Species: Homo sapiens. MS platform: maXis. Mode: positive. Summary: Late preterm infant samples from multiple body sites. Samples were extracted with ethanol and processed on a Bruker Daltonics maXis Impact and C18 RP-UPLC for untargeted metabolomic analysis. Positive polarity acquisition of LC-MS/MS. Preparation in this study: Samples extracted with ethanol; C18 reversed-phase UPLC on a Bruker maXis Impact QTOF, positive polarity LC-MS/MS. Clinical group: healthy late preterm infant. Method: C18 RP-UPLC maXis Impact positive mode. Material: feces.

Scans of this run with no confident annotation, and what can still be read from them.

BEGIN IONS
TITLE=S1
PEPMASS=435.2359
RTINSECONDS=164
272.1501 100 C13H22NO5+
178.1226 35 C11H16NO+
381.2050 12 C19H29N2O6+ (loss of 3 H2O)
186.1150 11
212.1301 10 C11H18NO3+
194.1201 9
236.1290 9 C13H18NO3+
397.1983 9
151.0395 8 C8H7O3+
273.1548 8
86.0967 7 C5H12N+
105.0317 7
184.1017 7
176.1107 7
208.0939 6
379.1913 6
116.0689 6
254.1391 6 C13H20NO4+
END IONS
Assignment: Ion formula probably C19H35N2O9+. This scan alone may not settle the call. (p = 0.71)

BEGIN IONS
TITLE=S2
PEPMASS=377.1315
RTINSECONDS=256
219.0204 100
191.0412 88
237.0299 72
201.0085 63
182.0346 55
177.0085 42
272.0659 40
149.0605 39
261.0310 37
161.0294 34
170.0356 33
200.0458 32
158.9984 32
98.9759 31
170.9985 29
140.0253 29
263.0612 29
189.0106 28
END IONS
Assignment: No confident formula. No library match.

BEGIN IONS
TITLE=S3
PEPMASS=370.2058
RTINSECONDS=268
231.1754 100 C16H23O+
249.1864 76 C16H25O2+
353.2491 32
211.1490 17 C16H19+
232.1779 14
159.1183 13 C12H15+
335.2401 12
252.1877 11
250.1901 10
197.1333 10 C15H17+
157.1024 9 C12H13+
237.1644 8 C18H21+
354.2532 7
145.1021 7 C11H13+
135.1169 7 C10H15+
171.1177 7 C13H15+
147.1171 7 C11H15+
199.1513 7 C12H23S+
END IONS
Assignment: Ion formula probably C19H32NO4S+. (p = 0.59)

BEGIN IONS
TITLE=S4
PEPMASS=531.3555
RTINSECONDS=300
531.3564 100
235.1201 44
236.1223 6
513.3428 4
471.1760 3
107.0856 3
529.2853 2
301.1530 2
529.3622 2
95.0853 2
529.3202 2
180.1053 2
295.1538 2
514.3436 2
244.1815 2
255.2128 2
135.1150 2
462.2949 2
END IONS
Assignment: Small ions: 107.0856 C8H11+, 95.0853 C7H11+. No confident formula. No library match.

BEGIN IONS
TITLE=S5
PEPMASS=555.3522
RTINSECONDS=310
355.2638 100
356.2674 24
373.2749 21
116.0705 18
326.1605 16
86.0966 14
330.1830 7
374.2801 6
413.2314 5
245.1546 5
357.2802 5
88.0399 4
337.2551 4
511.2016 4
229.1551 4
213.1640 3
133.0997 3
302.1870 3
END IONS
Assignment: Small ions: 116.0705 C5H10NO2+, 86.0966 C5H12N+. No confident formula. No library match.

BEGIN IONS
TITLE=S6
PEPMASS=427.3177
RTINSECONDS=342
130.0497 100 C5H8NO3+
147.0760 43 C5H11N2O3+
382.3332 36
129.0656 27 C5H9N2O2+
84.0447 16 C4H6NO+
383.3362 11
133.1021 9 C10H13+
364.3205 9
263.2359 7 C18H31O+
109.0997 6
147.1163 6 C11H15+
131.0561 6
123.1163 5 C9H15+
149.0617 5
101.0705 5 C4H9N2O+
107.0834 5
135.1143 5 C5H15N2O2+
369.1961 5
END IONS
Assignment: C23H43N2O5+; most likely C23H42N2O5 as [M+H]+. No structure assigned. (p = 0.89)

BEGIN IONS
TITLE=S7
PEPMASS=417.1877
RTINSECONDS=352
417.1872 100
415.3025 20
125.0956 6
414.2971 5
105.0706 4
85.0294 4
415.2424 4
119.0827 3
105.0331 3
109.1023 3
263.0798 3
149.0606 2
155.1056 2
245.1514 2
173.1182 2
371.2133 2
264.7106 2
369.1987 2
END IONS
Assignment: Small ions: 109.1023 C8H13+, 105.0706 C8H9+, 85.0294 C4H5O2+. No confident formula. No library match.

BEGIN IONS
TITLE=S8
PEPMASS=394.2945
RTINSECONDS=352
149.0593 100 C9H9O2+
394.2945 83 C23H40NO4+ precursor
85.0280 81 C4H5O2+
229.1437 68 C12H21O4+
105.0334 33 C7H5O+
144.1001 24
392.2768 19
95.0849 17 C7H11+
109.1004 17 C8H13+
133.1002 15 C10H13+
230.1479 13
121.1017 12 C9H13+
93.0691 11 C7H9+
79.0546 11 C6H7+
81.0701 11 C6H9+
149.1314 10
335.2195 9 C20H31O4+ (loss of C3H9N)
135.1162 8 C10H15+
END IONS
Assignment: Ion formula probably C23H40NO4+. This scan alone may not settle the call. (p = 0.73)

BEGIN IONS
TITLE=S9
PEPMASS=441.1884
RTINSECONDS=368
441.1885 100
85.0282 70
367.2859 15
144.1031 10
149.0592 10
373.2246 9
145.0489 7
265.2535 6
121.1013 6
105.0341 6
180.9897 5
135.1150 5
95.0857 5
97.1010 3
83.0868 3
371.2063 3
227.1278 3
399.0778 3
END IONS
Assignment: Small ions: 144.1031 C7H14NO2+, 121.1013 C9H13+, 95.0857 C7H11+, 85.0282 C4H5O2+. No confident formula. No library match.

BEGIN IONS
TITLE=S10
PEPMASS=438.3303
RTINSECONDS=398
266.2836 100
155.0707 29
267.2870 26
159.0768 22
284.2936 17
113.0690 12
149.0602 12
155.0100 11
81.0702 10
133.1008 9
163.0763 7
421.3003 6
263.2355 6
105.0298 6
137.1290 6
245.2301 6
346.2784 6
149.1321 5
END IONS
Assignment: Small ions: 81.0702 C6H9+. No confident formula. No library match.

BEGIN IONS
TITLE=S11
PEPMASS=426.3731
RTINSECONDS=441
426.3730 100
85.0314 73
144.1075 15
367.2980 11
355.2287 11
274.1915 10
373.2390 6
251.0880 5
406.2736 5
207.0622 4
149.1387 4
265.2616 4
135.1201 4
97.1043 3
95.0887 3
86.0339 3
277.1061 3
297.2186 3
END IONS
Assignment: Losses from the precursor: C3H9N to 367.2980. Small ions: 149.1387 C5H17N4O+. No confident formula. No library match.
